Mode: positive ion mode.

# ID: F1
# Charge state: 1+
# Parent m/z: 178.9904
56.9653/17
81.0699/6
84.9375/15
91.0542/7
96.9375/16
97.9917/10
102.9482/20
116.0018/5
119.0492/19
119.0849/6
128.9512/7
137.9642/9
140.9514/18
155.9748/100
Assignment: Likely inorganic or metal-containing ion. Eluted at 266 s.

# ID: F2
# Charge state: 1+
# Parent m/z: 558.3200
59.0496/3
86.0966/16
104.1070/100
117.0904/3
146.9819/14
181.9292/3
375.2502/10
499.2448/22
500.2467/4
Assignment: Low-mass fragments fit 104.1070 C5H14NO+, 86.0966 C5H12N+. Eluted at 299 s.

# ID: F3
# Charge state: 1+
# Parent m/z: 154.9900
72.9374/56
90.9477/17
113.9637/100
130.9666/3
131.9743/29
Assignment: Likely inorganic or metal-containing ion. Eluted at 267 s.

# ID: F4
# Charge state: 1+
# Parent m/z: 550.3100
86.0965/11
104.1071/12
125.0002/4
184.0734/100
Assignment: Low-mass fragments fit 104.1071 C5H14NO+, 86.0965 C5H12N+. Ranked ion formulas (unconfirmed): C24H50NNaO9P+ (74% of fragment height). Eluted at 281 s.

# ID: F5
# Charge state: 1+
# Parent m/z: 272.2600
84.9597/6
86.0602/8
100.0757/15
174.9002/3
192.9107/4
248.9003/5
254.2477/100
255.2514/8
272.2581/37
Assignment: Low-mass fragments fit 100.0757 C5H10NO+, 86.0602 C4H8NO+. Eluted at 308 s.

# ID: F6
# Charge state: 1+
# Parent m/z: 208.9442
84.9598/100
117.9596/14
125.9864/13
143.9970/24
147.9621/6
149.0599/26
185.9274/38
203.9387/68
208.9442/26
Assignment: Likely inorganic or metal-containing ion. Eluted at 256 s.

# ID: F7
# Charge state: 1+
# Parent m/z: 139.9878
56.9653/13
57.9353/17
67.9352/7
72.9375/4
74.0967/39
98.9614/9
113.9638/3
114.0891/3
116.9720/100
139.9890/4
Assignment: Likely inorganic or metal-containing ion. Eluted at 259 s.

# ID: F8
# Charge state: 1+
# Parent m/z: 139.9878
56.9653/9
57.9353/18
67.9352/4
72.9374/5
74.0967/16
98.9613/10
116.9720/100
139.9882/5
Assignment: Likely inorganic or metal-containing ion. This scan alone may not settle the call. Eluted at 292 s.

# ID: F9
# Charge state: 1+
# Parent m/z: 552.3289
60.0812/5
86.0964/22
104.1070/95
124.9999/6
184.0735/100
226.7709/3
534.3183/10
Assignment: Tentatively the lipid LPC 18:2;O2 (C26H50NO9P, [M+H]+). Eluted at 260 s.
Annotated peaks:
- 60.0812 = C3H10N+
- 86.0964 = C5H12N+
- 104.1070 = C5H14NO+
- 124.9999 = C2H6O4P+
- 184.0735 = C5H15NO4P+
- 534.3183 = C26H49NO8P+ loss of H2O

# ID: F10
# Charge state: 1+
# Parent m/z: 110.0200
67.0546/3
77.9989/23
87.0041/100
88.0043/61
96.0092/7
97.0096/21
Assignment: Probably not a sample metabolite as such: magnesium adduct ion, MgC2H4N3O+. Eluted at 291 s.

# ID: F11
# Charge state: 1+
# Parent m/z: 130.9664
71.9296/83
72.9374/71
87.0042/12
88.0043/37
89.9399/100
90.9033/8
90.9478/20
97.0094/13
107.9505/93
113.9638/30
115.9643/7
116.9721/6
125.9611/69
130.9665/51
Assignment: Likely inorganic or metal-containing ion. Eluted at 294 s.

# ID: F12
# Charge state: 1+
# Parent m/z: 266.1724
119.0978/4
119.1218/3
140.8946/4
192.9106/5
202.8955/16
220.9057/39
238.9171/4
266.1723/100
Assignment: Likely inorganic or metal-containing ion. Eluted at 258 s.

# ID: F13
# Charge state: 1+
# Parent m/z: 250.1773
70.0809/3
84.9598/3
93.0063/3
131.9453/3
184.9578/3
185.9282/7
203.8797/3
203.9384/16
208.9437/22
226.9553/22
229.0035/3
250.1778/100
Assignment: Likely inorganic or metal-containing ion. Eluted at 281 s.

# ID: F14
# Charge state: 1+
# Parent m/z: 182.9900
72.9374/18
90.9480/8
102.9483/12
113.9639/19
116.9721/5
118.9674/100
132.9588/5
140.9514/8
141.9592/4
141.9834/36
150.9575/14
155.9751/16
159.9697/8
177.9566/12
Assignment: Likely inorganic or metal-containing ion. Eluted at 262 s.

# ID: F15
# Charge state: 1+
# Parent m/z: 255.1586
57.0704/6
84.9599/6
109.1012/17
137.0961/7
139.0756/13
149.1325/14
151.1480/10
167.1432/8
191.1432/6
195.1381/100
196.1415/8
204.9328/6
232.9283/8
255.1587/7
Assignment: C14H23O4+; most likely C14H22O4 as [M+H]+. No structure assigned. Eluted at 287 s.
Annotated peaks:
- 57.0704 = C4H9+
- 109.1012 = C8H13+
- 137.0961 = C9H13O+
- 139.0756 = C8H11O2+
- 149.1325 = C11H17+
- 151.1480 = C11H19+
- 167.1432 = C11H19O+ loss of C3H4O3
- 191.1432 = C13H19O+ loss of CH2O2 + H2O
- 195.1381 = C12H19O2+ loss of C2H4O2
- 255.1587 = C14H23O4+ (precursor)

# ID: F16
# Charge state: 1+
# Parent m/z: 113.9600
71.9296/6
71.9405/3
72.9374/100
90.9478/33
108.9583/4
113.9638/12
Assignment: Likely inorganic or metal-containing ion. Eluted at 270 s.

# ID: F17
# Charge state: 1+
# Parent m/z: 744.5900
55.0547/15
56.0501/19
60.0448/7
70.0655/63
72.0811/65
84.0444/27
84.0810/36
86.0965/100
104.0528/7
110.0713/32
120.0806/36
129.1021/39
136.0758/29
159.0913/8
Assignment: Low-mass fragments fit 159.0913 C10H11N2+, 136.0758 C8H10NO+, 129.1021 C6H13N2O+, 120.0806 C8H10N+, 110.0713 C5H8N3+, 86.0965 C5H12N+, 84.0810 C5H10N+, 84.0444 C4H6NO+, 72.0811 C4H10N+, 70.0655 C4H8N+, 60.0448 C2H6NO+, 56.0501 C3H6N+, 55.0547 C4H7+. Eluted at 286 s.

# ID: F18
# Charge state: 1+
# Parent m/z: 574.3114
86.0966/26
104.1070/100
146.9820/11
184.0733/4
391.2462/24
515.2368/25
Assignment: Tentatively the lipid LPC 18:2;O2 (C26H50NO9P, [M+Na]+). Eluted at 269 s.
Annotated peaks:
- 86.0966 = C5H12N+
- 104.1070 = C5H14NO+
- 146.9820 = C2H5NaO4P+
- 391.2462 = C21H36NaO5+
- 515.2368 = C23H41NaO9P+ loss of C3H9N

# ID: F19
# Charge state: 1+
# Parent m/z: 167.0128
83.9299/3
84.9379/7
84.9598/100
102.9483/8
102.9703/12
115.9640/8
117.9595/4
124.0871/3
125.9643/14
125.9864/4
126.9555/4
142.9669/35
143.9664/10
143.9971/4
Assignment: Likely inorganic or metal-containing ion. Eluted at 262 s.

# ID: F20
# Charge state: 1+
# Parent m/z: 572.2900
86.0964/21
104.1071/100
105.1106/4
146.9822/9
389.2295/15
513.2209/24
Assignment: Low-mass fragments fit 104.1071 C5H14NO+, 86.0964 C5H12N+. Eluted at 289 s.

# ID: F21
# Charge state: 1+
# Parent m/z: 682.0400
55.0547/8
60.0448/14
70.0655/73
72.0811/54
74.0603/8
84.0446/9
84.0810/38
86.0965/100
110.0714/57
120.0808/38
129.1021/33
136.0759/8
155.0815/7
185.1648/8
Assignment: Low-mass fragments fit 155.0815 C7H11N2O2+, 136.0759 C8H10NO+, 129.1021 C6H13N2O+, 120.0808 C8H10N+, 110.0714 C5H8N3+, 86.0965 C5H12N+, 84.0810 C5H10N+, 84.0446 C4H6NO+, 74.0603 C3H8NO+, 72.0811 C4H10N+, 70.0655 C4H8N+, 60.0448 C2H6NO+, 55.0547 C4H7+. Eluted at 267 s.

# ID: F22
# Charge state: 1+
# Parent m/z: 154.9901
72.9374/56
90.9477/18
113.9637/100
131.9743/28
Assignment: Likely inorganic or metal-containing ion. Eluted at 301 s.

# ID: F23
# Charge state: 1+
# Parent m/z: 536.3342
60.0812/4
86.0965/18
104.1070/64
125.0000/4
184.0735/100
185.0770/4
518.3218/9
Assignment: Tentatively the lipid LPC 18:2;O (C26H50NO8P, [M+H]+). Eluted at 298 s.
Annotated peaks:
- 60.0812 = C3H10N+
- 86.0965 = C5H12N+
- 104.1070 = C5H14NO+
- 184.0735 = C5H15NO4P+

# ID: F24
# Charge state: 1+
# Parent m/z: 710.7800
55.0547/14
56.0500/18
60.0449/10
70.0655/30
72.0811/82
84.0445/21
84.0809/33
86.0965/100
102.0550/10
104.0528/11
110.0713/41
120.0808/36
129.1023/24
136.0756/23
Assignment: Low-mass fragments fit 136.0756 C8H10NO+, 129.1023 C6H13N2O+, 120.0808 C8H10N+, 110.0713 C5H8N3+, 102.0550 C4H8NO2+, 86.0965 C5H12N+, 84.0809 C5H10N+, 84.0445 C4H6NO+, 72.0811 C4H10N+, 70.0655 C4H8N+, 60.0449 C2H6NO+, 56.0500 C3H6N+, 55.0547 C4H7+. Eluted at 279 s.

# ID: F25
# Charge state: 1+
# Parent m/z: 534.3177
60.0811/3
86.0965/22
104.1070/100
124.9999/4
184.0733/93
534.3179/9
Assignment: Likely the lipid PC 18:2 (C26H48NO8P, [M+H]+). Eluted at 303 s.
Annotated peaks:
- 86.0965 = C5H12N+
- 104.1070 = C5H14NO+
- 124.9999 = C2H6O4P+
- 184.0733 = C5H15NO4P+
- 534.3179 = C26H49NO8P+ (precursor)

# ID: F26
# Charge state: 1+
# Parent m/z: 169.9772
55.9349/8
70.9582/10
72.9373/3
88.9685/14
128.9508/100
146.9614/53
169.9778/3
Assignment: Likely inorganic or metal-containing ion. Eluted at 307 s.

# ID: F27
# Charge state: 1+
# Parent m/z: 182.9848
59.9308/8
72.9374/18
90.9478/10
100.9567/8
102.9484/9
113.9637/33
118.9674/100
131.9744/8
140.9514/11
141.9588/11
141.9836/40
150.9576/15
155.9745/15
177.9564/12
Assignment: Likely inorganic or metal-containing ion. Eluted at 294 s.

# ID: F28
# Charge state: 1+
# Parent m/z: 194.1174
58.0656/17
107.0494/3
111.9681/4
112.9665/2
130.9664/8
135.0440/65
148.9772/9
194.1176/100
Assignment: [M]+ of C11H16NO2; best candidate, uncertain: (4-carboxyphenyl)methyl-trimethylazanium, C[N+](C)(C)Cc1ccc(C(=O)O)cc1. Eluted at 283 s.
Annotated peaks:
- 58.0656 = C3H8N+
- 107.0494 = C7H7O+ loss of C4H9NO
- 135.0440 = C8H7O2+ loss of C3H9N
- 194.1176 = C11H16NO2+ (precursor)
Structure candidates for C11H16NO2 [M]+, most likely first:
- 56% (4-carboxyphenyl)methyl-trimethylazanium, C[N+](C)(C)Cc1ccc(C(=O)O)cc1
- 6% (3-carboxyphenyl)methyl-trimethylazanium, C[N+](C)(C)Cc1cccc(C(=O)O)c1
- 38% none of these

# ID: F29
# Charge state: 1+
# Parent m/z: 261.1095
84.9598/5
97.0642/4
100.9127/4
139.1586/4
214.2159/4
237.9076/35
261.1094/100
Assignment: Likely inorganic or metal-containing ion. This scan alone may not settle the call. Eluted at 260 s.

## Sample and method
Sample origin: Mus musculus
Mass spectrometer: Q Exactive
Preparation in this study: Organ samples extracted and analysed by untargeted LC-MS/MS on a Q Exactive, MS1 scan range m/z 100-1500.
Sex: female
Material: heart
Title: ABX 3D Mouse Plates 22-28
Keywords: 3DMouse
Repository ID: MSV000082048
